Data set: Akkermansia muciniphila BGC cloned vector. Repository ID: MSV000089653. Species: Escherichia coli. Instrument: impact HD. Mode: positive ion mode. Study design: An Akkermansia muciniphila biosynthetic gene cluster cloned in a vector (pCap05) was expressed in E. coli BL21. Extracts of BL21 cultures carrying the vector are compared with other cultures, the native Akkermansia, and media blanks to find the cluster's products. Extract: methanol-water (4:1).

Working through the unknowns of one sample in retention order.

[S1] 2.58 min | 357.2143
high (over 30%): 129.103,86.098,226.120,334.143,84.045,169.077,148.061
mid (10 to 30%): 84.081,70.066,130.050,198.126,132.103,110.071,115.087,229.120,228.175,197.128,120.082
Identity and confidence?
Likely formula C16H28N4O5 ([M+H]+, ion C16H29N4O5+).
Peak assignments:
70.066: C4H8N+
84.045: C4H6NO+
84.081: C5H10N+
110.071: C5H8N3+
115.087: C5H11N2O+
120.082: C8H10N+
129.103: C6H13N2O+
130.050: C5H8NO3+
132.103: C6H14NO2+
148.061: C5H10NO4+
169.077: C11H9N2+
197.128: C10H17N2O2+
226.120: C10H16N3O3+
229.120: C10H17N2O4+

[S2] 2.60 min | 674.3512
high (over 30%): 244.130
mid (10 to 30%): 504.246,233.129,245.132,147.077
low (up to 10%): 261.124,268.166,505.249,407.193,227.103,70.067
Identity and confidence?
[M+H]+ of C32H47N7O9; a weak lead is CC(N)C(=O)NC(C(=O)N1CCCC1C(=O)NC(Cc1ccc(O)cc1)C(=O)N1CCCC1C(=O)NC(CCC(N)=O)C(=O)O)C(C)C or something close to it.
Possible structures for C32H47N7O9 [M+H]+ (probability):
51% CC(N)C(=O)NC(C(=O)N1CCCC1C(=O)NC(Cc1ccc(O)cc1)C(=O)N1CCCC1C(=O)NC(CCC(N)=O)C(=O)O)C(C)C
49% something else
Peak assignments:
147.077: C5H11N2O3+
233.129: C13H17N2O2+
244.130: C10H18N3O4+
261.124: C14H17N2O3+
268.166: C13H22N3O3+
504.246: C24H34N5O7+

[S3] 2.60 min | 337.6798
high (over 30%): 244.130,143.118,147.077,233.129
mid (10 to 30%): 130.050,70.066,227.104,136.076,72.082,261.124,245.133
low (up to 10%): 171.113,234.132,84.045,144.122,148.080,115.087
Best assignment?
Small ions: 130.050 C5H8NO3+, 84.045 C4H6NO+.

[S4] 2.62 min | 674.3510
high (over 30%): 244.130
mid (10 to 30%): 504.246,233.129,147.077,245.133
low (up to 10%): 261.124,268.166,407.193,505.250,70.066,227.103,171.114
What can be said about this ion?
[M+H]+ of C32H47N7O9; a weak lead is CC(N)C(=O)NC(C(=O)N1CCCC1C(=O)NC(Cc1ccc(O)cc1)C(=O)N1CCCC1C(=O)NC(CCC(N)=O)C(=O)O)C(C)C or something close to it.
Possible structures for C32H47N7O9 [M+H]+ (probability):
51% CC(N)C(=O)NC(C(=O)N1CCCC1C(=O)NC(Cc1ccc(O)cc1)C(=O)N1CCCC1C(=O)NC(CCC(N)=O)C(=O)O)C(C)C
49% something else
Peak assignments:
147.077: C5H11N2O3+
233.129: C13H17N2O2+
244.130: C10H18N3O4+
261.124: C14H17N2O3+
268.166: C13H22N3O3+
407.193: C19H27N4O6+
504.246: C24H34N5O7+

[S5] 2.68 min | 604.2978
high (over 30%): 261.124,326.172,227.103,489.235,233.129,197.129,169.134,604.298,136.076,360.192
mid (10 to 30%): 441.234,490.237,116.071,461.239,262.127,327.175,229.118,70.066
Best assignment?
[M+H]+ of C29H41N5O9; probably beta-casochemotide-1, CC(C)C(NC(=O)C1CCCN1C(=O)C(N)Cc1ccc(O)cc1)C(=O)NC(CCC(=O)O)C(=O)N1CCCC1C(=O)O or a near isomer. Class: Polypeptides.
Possible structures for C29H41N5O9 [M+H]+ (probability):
74% beta-casochemotide-1, CC(C)C(NC(=O)C1CCCN1C(=O)C(N)Cc1ccc(O)cc1)C(=O)NC(CCC(=O)O)C(=O)N1CCCC1C(=O)O
26% something else
Peak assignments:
116.071: C5H10NO2+
136.076: C8H10NO+
169.134: C9H17N2O+
197.129: C10H17N2O2+
227.103: C10H15N2O4+
229.118: C10H17N2O4+
233.129: C13H17N2O2+
261.124: C14H17N2O3+
326.172: C15H24N3O5+
360.192: C19H26N3O4+
441.234: C20H33N4O7+
461.239: C23H33N4O6+
489.235: C24H33N4O7+
604.298: C29H42N5O9+ (precursor)

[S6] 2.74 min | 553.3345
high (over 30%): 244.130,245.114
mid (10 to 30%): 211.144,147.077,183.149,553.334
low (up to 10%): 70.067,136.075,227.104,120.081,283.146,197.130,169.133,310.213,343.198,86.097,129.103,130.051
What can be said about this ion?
[M+H]+ of C26H44N6O7; a weak lead is CC(C)CC(N)C(=O)N1CCCC1C(=O)NC(C(=O)N1CCCC1C(=O)NC(CCC(N)=O)C(=O)O)C(C)C or something close to it.
Possible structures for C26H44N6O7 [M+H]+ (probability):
58% CC(C)CC(N)C(=O)N1CCCC1C(=O)NC(C(=O)N1CCCC1C(=O)NC(CCC(N)=O)C(=O)O)C(C)C
5% CCC(C)C(N)C(=O)N1CCCC1C(=O)NC(C(=O)N1CCCC1C(=O)NC(CCC(N)=O)C(=O)O)C(C)C (in silico)
37% something else
Peak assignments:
86.097: C5H12N+
120.081: C8H10N+
129.103: C6H13N2O+
136.075: C8H10NO+
147.077: C5H11N2O3+
183.149: C10H19N2O+
197.130: C10H17N2O2+
211.144: C11H19N2O2+
244.130: C10H18N3O4+
283.146: C17H19N2O2+
310.213: C16H28N3O3+
343.198: C15H27N4O5+
553.334: C26H45N6O7+ (precursor)

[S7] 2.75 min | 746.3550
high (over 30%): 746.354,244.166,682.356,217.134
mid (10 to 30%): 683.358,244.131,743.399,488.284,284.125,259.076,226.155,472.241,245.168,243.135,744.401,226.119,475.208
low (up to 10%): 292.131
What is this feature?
Likely formula C35H51N7O9S ([M+H]+, ion C35H52N7O9S+). Class: Polypeptides.
Possible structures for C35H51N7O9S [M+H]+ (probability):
12% CS(=O)CCC(NC(=O)C1CCC(=O)N1)C(=O)N1CCCC1C(=O)NC(Cc1ccccc1)C(=O)N1CCCC1C(=O)NC(CCCCN)C(=O)O (in silico)
88% something else
Peak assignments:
217.134: C13H17N2O+
226.119: C10H16N3O3+
226.155: C11H20N3O2+
244.166: C11H22N3O3+
682.356: C34H48N7O8+ (loss of CH4OS)
746.354: C35H52N7O9S+ (precursor)

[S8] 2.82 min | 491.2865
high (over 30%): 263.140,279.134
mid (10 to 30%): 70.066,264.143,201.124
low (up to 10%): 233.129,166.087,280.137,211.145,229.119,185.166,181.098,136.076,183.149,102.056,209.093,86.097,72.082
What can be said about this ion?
Ion formula probably C25H39N4O6+.
Peak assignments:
72.082: C4H10N+
86.097: C5H12N+
102.056: C4H8NO2+
136.076: C8H10NO+
166.087: C9H12NO2+
181.098: C9H13N2O2+
183.149: C10H19N2O+
185.166: C10H21N2O+
201.124: C9H17N2O3+
209.093: C10H13N2O3+
211.145: C11H19N2O2+
229.119: C10H17N2O4+
233.129: C13H17N2O2+
263.140: C14H19N2O3+
279.134: C14H19N2O4+

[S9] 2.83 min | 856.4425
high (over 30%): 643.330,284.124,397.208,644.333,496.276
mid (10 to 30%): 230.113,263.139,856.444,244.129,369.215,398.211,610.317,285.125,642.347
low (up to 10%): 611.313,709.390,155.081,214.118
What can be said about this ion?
Likely formula C37H61N9O14 ([M+H]+, ion C37H62N9O14+). Class: Carboxylic acids and derivatives.
Possible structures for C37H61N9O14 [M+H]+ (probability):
7% CCC(C)C(NC(=O)C(CCC(=O)O)NC(=O)CNC(=O)C1CCCN1C(=O)C(NC(=O)C(N)CC(N)=O)C(C)C)C(=O)NC(C(=O)NC(CCC(=O)O)C(=O)O)C(C)C (in silico)
4% CC(C)CC(NC(=O)C(CCC(=O)O)NC(=O)CNC(=O)C1CCCN1C(=O)C(NC(=O)C(N)CC(N)=O)C(C)C)C(=O)NC(C(=O)NC(CCC(=O)O)C(=O)O)C(C)C (in silico)
89% something else
Peak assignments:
155.081: C7H11N2O2+
230.113: C7H14N6O3+•
263.139: C14H19N2O3+
610.317: C22H44N9O11+
611.313: C25H47N4O13+
856.444: C37H62N9O14+ (precursor)

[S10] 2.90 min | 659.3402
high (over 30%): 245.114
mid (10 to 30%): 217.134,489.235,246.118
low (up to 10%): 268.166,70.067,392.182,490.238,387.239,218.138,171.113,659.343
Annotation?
[M+H]+ of C32H46N6O9; probably CC(NC(=O)C(N)C(C)C)C(=O)N1CCCC1C(=O)NC(Cc1ccccc1)C(=O)N1CCCC1C(=O)NC(CCC(=O)O)C(=O)O or a near isomer. Class: Carboxylic acids and derivatives.
Possible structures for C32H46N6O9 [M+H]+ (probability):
80% CC(NC(=O)C(N)C(C)C)C(=O)N1CCCC1C(=O)NC(Cc1ccccc1)C(=O)N1CCCC1C(=O)NC(CCC(=O)O)C(=O)O
20% something else
Peak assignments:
217.134: C13H17N2O+
268.166: C13H22N3O3+
392.182: C19H26N3O6+
489.235: C24H33N4O7+
659.343: C32H47N6O9+ (precursor)

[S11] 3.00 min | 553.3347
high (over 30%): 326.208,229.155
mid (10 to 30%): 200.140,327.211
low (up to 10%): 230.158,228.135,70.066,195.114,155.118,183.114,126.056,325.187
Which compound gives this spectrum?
[M+H]+ of C26H44N6O7; a weak lead is CCC(C)C(NC(=O)C(N)CC(N)=O)C(=O)N1CCCC1C(=O)N1CCCC1C(=O)NC(CC(C)C)C(=O)O or something close to it. Class: Polypeptides.
Possible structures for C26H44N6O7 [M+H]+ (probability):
30% CCC(C)C(NC(=O)C(N)CC(N)=O)C(=O)N1CCCC1C(=O)N1CCCC1C(=O)NC(CC(C)C)C(=O)O
10% CCC(C)C(NC(=O)C1CCCN1C(=O)C1CCCN1C(=O)C(NC(=O)C(N)CC(N)=O)C(C)CC)C(=O)O (in silico)
60% something else
Peak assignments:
155.118: C8H15N2O+
195.114: C10H15N2O2+
200.140: C9H18N3O2+
228.135: C10H18N3O3+
229.155: C11H21N2O3+
326.208: C16H28N3O4+

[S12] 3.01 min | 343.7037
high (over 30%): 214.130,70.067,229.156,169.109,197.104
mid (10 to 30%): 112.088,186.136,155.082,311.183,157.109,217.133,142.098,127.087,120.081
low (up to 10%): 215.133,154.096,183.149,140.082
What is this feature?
Small ions: 142.098 C6H12N3O+, 140.082 C6H10N3O+, 127.087 C6H11N2O+, 120.081 C8H10N+.

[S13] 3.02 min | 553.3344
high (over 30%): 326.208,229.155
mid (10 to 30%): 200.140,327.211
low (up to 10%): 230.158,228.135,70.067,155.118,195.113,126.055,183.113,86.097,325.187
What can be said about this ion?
[M+H]+ of C26H44N6O7; a weak lead is CCC(C)C(NC(=O)C(N)CC(N)=O)C(=O)N1CCCC1C(=O)N1CCCC1C(=O)NC(CC(C)C)C(=O)O or something close to it. Class: Polypeptides.
Possible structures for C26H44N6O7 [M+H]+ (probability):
30% CCC(C)C(NC(=O)C(N)CC(N)=O)C(=O)N1CCCC1C(=O)N1CCCC1C(=O)NC(CC(C)C)C(=O)O
10% CCC(C)C(NC(=O)C1CCCN1C(=O)C1CCCN1C(=O)C(NC(=O)C(N)CC(N)=O)C(C)CC)C(=O)O (in silico)
60% something else
Peak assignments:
126.055: C6H8NO2+
155.118: C8H15N2O+
183.113: C9H15N2O2+
195.113: C10H15N2O2+
200.140: C9H18N3O2+
228.135: C10H18N3O3+
229.155: C11H21N2O3+
326.208: C16H28N3O4+

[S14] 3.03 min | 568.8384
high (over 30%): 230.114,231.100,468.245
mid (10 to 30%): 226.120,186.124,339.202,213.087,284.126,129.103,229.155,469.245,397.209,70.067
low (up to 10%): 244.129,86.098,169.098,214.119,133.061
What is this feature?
Small ions: 169.098 C8H13N2O2+, 129.103 C6H13N2O+.

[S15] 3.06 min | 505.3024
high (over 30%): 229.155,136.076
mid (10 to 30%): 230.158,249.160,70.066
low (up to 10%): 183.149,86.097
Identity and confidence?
[M+H]+ of C26H40N4O6; a weak lead is CCC(C)C(NC(=O)C1CCCN1C(=O)C(NC(=O)C(N)Cc1ccc(O)cc1)C(C)CC)C(=O)O or something close to it.
Peak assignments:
70.066: C4H8N+
86.097: C5H12N+
136.076: C8H10NO+
183.149: C10H19N2O+
229.155: C11H21N2O3+
249.160: C14H21N2O2+

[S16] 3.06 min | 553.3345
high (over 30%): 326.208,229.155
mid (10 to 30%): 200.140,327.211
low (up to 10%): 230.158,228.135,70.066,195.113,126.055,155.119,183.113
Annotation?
[M+H]+ of C26H44N6O7; a weak lead is CCC(C)C(NC(=O)C(N)CC(N)=O)C(=O)N1CCCC1C(=O)N1CCCC1C(=O)NC(CC(C)C)C(=O)O or something close to it. Class: Polypeptides.
Possible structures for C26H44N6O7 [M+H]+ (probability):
30% CCC(C)C(NC(=O)C(N)CC(N)=O)C(=O)N1CCCC1C(=O)N1CCCC1C(=O)NC(CC(C)C)C(=O)O
10% CCC(C)C(NC(=O)C1CCCN1C(=O)C1CCCN1C(=O)C(NC(=O)C(N)CC(N)=O)C(C)CC)C(=O)O (in silico)
60% something else
Peak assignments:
70.066: C4H8N+
126.055: C6H8NO2+
195.113: C10H15N2O2+
200.140: C9H18N3O2+
228.135: C10H18N3O3+
229.155: C11H21N2O3+
326.208: C16H28N3O4+

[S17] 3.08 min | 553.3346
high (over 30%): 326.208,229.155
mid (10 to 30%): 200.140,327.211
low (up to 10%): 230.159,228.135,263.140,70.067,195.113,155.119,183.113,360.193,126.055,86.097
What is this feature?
[M+H]+ of C26H44N6O7; a weak lead is CCC(C)C(NC(=O)C(N)CC(N)=O)C(=O)N1CCCC1C(=O)N1CCCC1C(=O)NC(CC(C)C)C(=O)O or something close to it. Class: Polypeptides.
Possible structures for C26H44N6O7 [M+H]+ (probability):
30% CCC(C)C(NC(=O)C(N)CC(N)=O)C(=O)N1CCCC1C(=O)N1CCCC1C(=O)NC(CC(C)C)C(=O)O
10% CCC(C)C(NC(=O)C1CCCN1C(=O)C1CCCN1C(=O)C(NC(=O)C(N)CC(N)=O)C(C)CC)C(=O)O (in silico)
60% something else
Peak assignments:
195.113: C10H15N2O2+
200.140: C9H18N3O2+
228.135: C10H18N3O3+
229.155: C11H21N2O3+
263.140: C14H19N2O3+
326.208: C16H28N3O4+

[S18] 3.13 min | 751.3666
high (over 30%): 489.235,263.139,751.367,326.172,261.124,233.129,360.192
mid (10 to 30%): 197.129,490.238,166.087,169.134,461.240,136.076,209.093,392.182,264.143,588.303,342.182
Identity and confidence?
[M+H]+ of C38H50N6O10; probably CC(C)C(NC(=O)C1CCCN1C(=O)C(N)Cc1ccc(O)cc1)C(=O)NC(CCC(=O)O)C(=O)N1CCCC1C(=O)NC(Cc1ccccc1)C(=O)O or a near isomer. Class: Carboxylic acids and derivatives.
Possible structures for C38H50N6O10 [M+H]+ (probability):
78% CC(C)C(NC(=O)C1CCCN1C(=O)C(N)Cc1ccc(O)cc1)C(=O)NC(CCC(=O)O)C(=O)N1CCCC1C(=O)NC(Cc1ccccc1)C(=O)O
22% something else
Peak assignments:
136.076: C8H10NO+
166.087: C9H12NO2+
169.134: C9H17N2O+
197.129: C10H17N2O2+
209.093: C10H13N2O3+
233.129: C13H17N2O2+
261.124: C14H17N2O3+
263.139: C14H19N2O3+
326.172: C15H24N3O5+
342.182: C19H24N3O3+
360.192: C19H26N3O4+
392.182: C19H26N3O6+
489.235: C24H33N4O7+
588.303: C29H42N5O8+
751.367: C38H51N6O10+ (precursor)

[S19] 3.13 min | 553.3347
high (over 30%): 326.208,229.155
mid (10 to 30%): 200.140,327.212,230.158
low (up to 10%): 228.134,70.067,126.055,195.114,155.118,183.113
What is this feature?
[M+H]+ of C26H44N6O7; a weak lead is CCC(C)C(NC(=O)C(N)CC(N)=O)C(=O)N1CCCC1C(=O)N1CCCC1C(=O)NC(CC(C)C)C(=O)O or something close to it. Class: Polypeptides.
Possible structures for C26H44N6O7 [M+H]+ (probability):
30% CCC(C)C(NC(=O)C(N)CC(N)=O)C(=O)N1CCCC1C(=O)N1CCCC1C(=O)NC(CC(C)C)C(=O)O
10% CCC(C)C(NC(=O)C1CCCN1C(=O)C1CCCN1C(=O)C(NC(=O)C(N)CC(N)=O)C(C)CC)C(=O)O (in silico)
60% something else
Peak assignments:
126.055: C6H8NO2+
155.118: C8H15N2O+
195.114: C10H15N2O2+
200.140: C9H18N3O2+
228.134: C10H18N3O3+
229.155: C11H21N2O3+
326.208: C16H28N3O4+

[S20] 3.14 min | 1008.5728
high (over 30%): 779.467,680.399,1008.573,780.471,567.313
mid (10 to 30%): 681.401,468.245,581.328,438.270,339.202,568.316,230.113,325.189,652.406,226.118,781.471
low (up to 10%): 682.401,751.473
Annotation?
[M+H]+ of C46H77N11O14; a weak lead is CCC(C)C(NC(=O)C(CCC(=O)O)NC(=O)C(CC(C)C)NC(=O)C(CCC(N)=O)NC(=O)C1CCCN1C(=O)C(N)C(C)C)C(=O)NC(C(=O)N1CCCC1C(=O)NC(CC(N)=O)C(=O)O)C(C)C or something close to it.
Possible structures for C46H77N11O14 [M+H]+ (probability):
63% CCC(C)C(NC(=O)C(CCC(=O)O)NC(=O)C(CC(C)C)NC(=O)C(CCC(N)=O)NC(=O)C1CCCN1C(=O)C(N)C(C)C)C(=O)NC(C(=O)N1CCCC1C(=O)NC(CC(N)=O)C(=O)O)C(C)C
37% something else
Peak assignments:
226.118: C8H14N6O2+•
230.113: C7H14N6O3+•
1008.573: C46H78N11O14+ (precursor)

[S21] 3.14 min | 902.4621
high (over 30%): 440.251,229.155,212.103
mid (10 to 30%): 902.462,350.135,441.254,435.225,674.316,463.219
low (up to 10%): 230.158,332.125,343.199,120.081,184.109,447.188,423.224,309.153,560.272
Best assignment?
[M+H]+ of C42H63N9O13; a weak lead is CCC(C)C(NC(=O)C1CCCN1C(=O)C(CC(N)=O)NC(=O)C1CCCN1C(=O)C(NC(=O)C(CC(=O)O)NC(=O)C(CO)NC(=O)C(N)Cc1ccccc1)C(C)CC)C(=O)O or something close to it. Class: Peptidomimetics.
Possible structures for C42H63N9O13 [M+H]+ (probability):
28% CCC(C)C(NC(=O)C1CCCN1C(=O)C(CC(N)=O)NC(=O)C1CCCN1C(=O)C(NC(=O)C(CC(=O)O)NC(=O)C(CO)NC(=O)C(N)Cc1ccccc1)C(C)CC)C(=O)O
72% something else
Peak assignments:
120.081: C8H10N+
184.109: C8H14N3O2+
212.103: C9H14N3O3+
229.155: C11H21N2O3+
309.153: C9H21N6O6+
332.125: C16H18N3O5+
902.462: C42H64N9O13+ (precursor)

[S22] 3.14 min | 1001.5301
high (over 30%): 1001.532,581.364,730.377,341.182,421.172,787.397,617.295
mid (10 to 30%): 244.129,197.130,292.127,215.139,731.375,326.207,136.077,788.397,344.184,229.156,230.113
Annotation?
[M+H]+ of C47H72N10O14; a weak lead is CC(C)CC(NC(=O)C(NC(=O)C1CCCN1C(=O)C(CCC(=O)O)NC(=O)C(CCC(N)=O)NC(=O)C(N)Cc1ccc(O)cc1)C(C)C)C(=O)NCC(=O)N1CCCC1C(=O)NC(C(=O)O)C(C)C or something close to it.
Possible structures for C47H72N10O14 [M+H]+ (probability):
43% CC(C)CC(NC(=O)C(NC(=O)C1CCCN1C(=O)C(CCC(=O)O)NC(=O)C(CCC(N)=O)NC(=O)C(N)Cc1ccc(O)cc1)C(C)C)C(=O)NCC(=O)N1CCCC1C(=O)NC(C(=O)O)C(C)C
57% something else
Peak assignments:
136.077: C8H10NO+
197.130: C10H17N2O2+
229.156: C11H21N2O3+
787.397: C32H55N10O13+
1001.532: C47H73N10O14+ (precursor)

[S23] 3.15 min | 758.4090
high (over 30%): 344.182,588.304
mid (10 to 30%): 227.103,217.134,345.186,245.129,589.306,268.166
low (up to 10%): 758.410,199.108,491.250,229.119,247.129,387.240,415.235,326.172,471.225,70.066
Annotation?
Likely formula C37H55N7O10 ([M+H]+, ion C37H56N7O10+). Class: Carboxylic acids and derivatives.
Possible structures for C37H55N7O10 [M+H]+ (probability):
22% CC(NC(=O)C(N)C(C)C)C(=O)N1CCCC1C(=O)NC(Cc1ccccc1)C(=O)N1CCCC1C(=O)NC(CCC(=O)O)C(=O)NC(C(=O)O)C(C)C (in silico)
78% something else
Peak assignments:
199.108: C9H15N2O3+
217.134: C13H17N2O+
227.103: C10H15N2O4+
229.119: C10H17N2O4+
245.129: C14H17N2O2+
247.129: C10H19N2O5+
268.166: C13H22N3O3+
344.182: C15H26N3O6+
758.410: C37H56N7O10+ (precursor)

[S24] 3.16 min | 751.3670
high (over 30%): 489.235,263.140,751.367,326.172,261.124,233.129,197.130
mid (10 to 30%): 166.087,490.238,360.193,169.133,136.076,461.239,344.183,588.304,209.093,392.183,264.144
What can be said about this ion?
[M+H]+ of C38H50N6O10; probably CC(C)C(NC(=O)C1CCCN1C(=O)C(N)Cc1ccc(O)cc1)C(=O)NC(CCC(=O)O)C(=O)N1CCCC1C(=O)NC(Cc1ccccc1)C(=O)O or a near isomer.
Possible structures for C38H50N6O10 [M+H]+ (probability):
77% CC(C)C(NC(=O)C1CCCN1C(=O)C(N)Cc1ccc(O)cc1)C(=O)NC(CCC(=O)O)C(=O)N1CCCC1C(=O)NC(Cc1ccccc1)C(=O)O
23% something else
Peak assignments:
136.076: C8H10NO+
166.087: C9H12NO2+
169.133: C9H17N2O+
197.130: C10H17N2O2+
209.093: C10H13N2O3+
233.129: C13H17N2O2+
261.124: C14H17N2O3+
263.140: C14H19N2O3+
326.172: C15H24N3O5+
344.183: C15H26N3O6+
360.193: C19H26N3O4+
392.183: C19H26N3O6+
489.235: C24H33N4O7+
588.304: C29H42N5O8+
751.367: C38H51N6O10+ (precursor)

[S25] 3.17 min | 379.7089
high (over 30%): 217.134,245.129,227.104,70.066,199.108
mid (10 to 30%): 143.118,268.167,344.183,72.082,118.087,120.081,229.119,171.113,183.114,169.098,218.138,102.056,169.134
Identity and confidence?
Small ions: 169.134 C9H17N2O+, 169.098 C8H13N2O2+, 120.081 C8H10N+, 118.087 C5H12NO2+, 102.056 C4H8NO2+. Possible markers: 120.081 (phenylalanine immonium).
